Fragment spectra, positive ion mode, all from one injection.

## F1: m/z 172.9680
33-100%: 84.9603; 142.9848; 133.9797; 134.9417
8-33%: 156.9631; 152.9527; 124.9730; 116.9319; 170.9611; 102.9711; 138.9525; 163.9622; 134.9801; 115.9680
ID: Reads as inorganic or metal-containing ion. Eluted at 1.6 min.

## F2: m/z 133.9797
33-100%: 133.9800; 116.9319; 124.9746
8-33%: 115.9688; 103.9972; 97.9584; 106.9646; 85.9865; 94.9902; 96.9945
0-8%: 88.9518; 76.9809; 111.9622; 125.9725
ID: Reads as inorganic or metal-containing ion. Eluted at 1.7 min.

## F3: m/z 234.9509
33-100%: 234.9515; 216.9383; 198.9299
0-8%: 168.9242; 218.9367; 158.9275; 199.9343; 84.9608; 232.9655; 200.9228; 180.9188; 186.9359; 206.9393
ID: Reads as inorganic or metal-containing ion. Eluted at 1.7 min.

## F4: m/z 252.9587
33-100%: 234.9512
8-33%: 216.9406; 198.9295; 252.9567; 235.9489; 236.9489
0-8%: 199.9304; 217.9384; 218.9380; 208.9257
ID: Reads as inorganic or metal-containing ion. Eluted at 1.7 min.

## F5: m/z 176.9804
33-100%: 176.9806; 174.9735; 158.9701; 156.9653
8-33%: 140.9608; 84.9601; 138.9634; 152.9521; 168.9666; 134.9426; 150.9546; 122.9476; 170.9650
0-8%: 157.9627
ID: Reads as inorganic or metal-containing ion. Eluted at 1.8 min.

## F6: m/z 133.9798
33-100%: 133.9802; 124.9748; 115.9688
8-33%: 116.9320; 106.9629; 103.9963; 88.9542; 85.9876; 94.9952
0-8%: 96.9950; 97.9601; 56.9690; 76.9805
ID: Reads as inorganic or metal-containing ion. Eluted at 2.1 min.

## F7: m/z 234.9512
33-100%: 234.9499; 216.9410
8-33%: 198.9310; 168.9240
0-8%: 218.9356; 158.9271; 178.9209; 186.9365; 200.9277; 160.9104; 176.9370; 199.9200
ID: Reads as inorganic or metal-containing ion. Eluted at 2.2 min.

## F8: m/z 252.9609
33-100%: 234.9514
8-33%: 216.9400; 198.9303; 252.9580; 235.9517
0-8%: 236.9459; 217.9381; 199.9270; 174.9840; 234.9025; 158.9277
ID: Reads as inorganic or metal-containing ion. Eluted at 2.2 min.

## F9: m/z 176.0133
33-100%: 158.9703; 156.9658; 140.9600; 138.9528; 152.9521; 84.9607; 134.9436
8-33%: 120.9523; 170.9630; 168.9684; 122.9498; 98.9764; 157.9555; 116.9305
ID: Reads as inorganic or metal-containing ion. Eluted at 2.4 min.

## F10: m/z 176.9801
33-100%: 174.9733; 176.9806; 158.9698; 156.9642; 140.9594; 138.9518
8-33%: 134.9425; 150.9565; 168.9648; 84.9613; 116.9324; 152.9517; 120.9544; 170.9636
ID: Reads as inorganic or metal-containing ion. Eluted at 2.5 min.

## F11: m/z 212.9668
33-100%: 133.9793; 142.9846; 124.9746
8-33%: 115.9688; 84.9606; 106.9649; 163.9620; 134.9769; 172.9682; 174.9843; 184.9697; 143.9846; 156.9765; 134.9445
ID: Reads as inorganic or metal-containing ion. Eluted at 2.6 min.

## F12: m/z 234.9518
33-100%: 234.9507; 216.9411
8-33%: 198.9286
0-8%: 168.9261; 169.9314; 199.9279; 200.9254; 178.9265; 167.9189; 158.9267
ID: Reads as inorganic or metal-containing ion. Eluted at 2.7 min.

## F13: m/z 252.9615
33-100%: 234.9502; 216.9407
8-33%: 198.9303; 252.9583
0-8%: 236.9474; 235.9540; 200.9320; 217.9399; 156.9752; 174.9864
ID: Reads as inorganic or metal-containing ion. Eluted at 2.8 min.

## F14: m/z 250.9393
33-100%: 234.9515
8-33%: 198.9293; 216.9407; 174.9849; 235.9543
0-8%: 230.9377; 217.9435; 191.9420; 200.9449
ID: Reads as inorganic or metal-containing ion. Eluted at 3.1 min.

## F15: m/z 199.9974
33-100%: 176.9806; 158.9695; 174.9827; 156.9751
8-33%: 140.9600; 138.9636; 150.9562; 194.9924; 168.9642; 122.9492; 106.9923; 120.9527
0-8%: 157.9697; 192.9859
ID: Reads as inorganic or metal-containing ion. Eluted at 3.2 min.

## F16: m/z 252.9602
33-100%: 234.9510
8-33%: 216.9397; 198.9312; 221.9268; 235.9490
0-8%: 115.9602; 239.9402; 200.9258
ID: Reads as inorganic or metal-containing ion. Eluted at 3.3 min.

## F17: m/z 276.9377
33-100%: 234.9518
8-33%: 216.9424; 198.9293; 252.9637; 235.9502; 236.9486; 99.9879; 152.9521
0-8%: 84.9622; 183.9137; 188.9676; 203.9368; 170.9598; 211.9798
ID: Reads as inorganic or metal-containing ion. Eluted at 3.6 min.

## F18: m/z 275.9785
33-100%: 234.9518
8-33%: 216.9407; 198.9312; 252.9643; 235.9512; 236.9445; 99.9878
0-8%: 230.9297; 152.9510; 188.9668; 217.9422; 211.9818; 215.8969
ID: Reads as inorganic or metal-containing ion. Eluted at 3.7 min.

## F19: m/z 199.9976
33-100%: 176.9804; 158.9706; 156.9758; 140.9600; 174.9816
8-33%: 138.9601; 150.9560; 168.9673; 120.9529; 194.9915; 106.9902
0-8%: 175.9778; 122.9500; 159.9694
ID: Reads as inorganic or metal-containing ion. Eluted at 3.7 min.

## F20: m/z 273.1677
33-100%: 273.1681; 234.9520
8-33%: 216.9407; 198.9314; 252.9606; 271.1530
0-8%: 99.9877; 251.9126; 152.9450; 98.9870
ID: Reads as inorganic or metal-containing ion. Eluted at 3.9 min.

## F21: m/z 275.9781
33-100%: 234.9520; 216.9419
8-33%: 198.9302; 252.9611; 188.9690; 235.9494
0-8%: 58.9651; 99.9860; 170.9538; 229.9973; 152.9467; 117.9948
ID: Reads as inorganic or metal-containing ion. Eluted at 4.2 min.

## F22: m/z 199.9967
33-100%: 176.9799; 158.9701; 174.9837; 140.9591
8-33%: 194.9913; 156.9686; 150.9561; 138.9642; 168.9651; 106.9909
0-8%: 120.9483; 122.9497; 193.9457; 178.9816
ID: Reads as inorganic or metal-containing ion. Eluted at 4.2 min.

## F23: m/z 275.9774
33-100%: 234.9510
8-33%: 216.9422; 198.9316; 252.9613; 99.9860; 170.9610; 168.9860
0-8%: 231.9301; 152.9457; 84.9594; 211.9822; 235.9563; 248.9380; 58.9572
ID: Reads as inorganic or metal-containing ion. Eluted at 4.7 min.

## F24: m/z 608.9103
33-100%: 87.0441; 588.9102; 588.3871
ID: Reads as siloxane background ion. This scan alone may not settle the call. Eluted at 9.2 min.

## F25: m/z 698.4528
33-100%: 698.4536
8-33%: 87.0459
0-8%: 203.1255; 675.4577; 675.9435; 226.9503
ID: Reads as siloxane background ion. This scan alone may not settle the call. Eluted at 9.6 min.

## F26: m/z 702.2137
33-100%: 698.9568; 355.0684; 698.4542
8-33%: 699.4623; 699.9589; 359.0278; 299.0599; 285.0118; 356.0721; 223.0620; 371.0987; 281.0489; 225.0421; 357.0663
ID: Reads as siloxane background ion. This scan alone may not settle the call. Eluted at 9.7 min.

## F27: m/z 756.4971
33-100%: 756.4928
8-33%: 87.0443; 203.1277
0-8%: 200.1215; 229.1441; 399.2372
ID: Formula candidates: C44H71NO7P+ (100% of fragment height). Eluted at 9.9 min.

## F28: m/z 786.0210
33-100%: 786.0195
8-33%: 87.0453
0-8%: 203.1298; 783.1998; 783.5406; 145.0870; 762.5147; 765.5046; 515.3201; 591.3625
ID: No annotation. Eluted at 10.1 min.

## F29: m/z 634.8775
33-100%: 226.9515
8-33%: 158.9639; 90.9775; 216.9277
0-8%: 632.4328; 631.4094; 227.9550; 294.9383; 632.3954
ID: Reads as inorganic or metal-containing ion. Eluted at 11.1 min.

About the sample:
Mass spectrometer: maXis
Sample metadata: run type: blank; method: C18 reversed-phase UHPLC, positive mode, maXis Impact
Study: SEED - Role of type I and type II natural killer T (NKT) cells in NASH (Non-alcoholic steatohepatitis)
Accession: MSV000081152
